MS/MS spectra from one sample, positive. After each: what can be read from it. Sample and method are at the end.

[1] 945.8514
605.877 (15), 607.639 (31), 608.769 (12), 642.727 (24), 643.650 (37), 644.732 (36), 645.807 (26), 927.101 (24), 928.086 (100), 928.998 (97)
Ion formula C59H113N2O6+; adduct and structure open. This ion alone may not settle the call. Retention time: 4319 s.

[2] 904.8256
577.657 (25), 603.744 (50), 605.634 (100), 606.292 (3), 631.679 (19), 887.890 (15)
Best ion formula, uncertain: C57H110NO6+. This scan alone may not settle the call. Retention time: 4318 s.

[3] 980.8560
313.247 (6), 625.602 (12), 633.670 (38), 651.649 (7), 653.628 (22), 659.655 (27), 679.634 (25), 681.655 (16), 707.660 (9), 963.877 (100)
Best ion formula, uncertain: C63H114NO6+. This scan alone may not settle the call. Retention time: 4317 s.

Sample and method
Source: Homo sapiens
Mass spectrometer: LTQ Orbitrap Velos
This injection: method: lipidomics, positive mode; time: 24 hours; material: Calu-3 2B4 cells; treatment: MERS-CoV delta16 mutant infection
Title: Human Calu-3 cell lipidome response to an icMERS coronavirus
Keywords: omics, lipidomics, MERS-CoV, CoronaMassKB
